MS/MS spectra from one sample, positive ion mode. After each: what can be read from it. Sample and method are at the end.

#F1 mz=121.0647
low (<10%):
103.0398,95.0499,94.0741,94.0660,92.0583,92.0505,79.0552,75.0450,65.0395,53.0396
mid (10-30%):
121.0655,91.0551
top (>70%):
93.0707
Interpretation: Low-mass fragments fit 93.0707 C7H9+, 91.0551 C7H7+, 53.0396 C4H5+. tR 150 s.

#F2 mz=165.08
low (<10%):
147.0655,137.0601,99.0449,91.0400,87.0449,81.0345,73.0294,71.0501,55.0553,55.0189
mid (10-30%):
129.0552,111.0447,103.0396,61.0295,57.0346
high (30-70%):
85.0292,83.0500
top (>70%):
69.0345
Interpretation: Low-mass fragments fit 71.0501 C4H7O+, 57.0346 C3H5O+, 55.0553 C4H7+. tR 150 s.

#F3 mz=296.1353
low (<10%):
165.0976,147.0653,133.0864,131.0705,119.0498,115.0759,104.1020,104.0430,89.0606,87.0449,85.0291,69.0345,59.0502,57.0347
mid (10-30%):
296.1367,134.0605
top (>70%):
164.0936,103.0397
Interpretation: Low-mass fragments fit 103.0397 C4H7O3+, 59.0502 C3H7O+. tR 150 s.

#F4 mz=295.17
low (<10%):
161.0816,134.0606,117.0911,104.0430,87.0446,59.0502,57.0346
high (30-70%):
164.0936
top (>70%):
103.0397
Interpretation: Low-mass fragments fit 103.0397 C4H7O3+, 59.0502 C3H7O+. tR 151 s.

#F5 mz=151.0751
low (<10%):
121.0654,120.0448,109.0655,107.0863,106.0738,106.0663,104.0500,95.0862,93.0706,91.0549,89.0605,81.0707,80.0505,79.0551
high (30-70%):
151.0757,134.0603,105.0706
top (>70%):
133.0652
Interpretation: Low-mass fragments fit 105.0706 C8H9+. tR 151 s.

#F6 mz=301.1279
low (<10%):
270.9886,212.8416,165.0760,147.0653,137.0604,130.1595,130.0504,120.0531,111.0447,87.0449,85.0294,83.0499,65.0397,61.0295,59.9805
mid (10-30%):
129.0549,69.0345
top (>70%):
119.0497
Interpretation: Low-mass fragments fit 69.0345 C4H5O+. tR 152 s.

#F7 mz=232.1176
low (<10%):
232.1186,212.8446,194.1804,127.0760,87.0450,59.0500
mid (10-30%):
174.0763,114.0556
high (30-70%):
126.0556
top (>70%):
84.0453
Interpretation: Low-mass fragments fit 114.0556 C5H8NO2+, 87.0450 C4H7O2+, 84.0453 C4H6NO+. tR 155 s.

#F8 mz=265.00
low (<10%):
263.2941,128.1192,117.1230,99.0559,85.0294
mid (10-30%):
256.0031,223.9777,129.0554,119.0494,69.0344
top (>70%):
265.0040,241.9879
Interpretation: No annotation. tR 155 s.

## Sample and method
Organism or sample type: Geodermatophilaceae_bacterium
Mass spectrometer: Q Exactive
Preparation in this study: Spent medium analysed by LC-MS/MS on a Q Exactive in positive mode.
Material: spent medium
Method: Q Exactive, positive mode, LC-MS/MS
Strain: URHA0031
Treatment: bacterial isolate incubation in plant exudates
Data set: Avena isolates exudates uptake
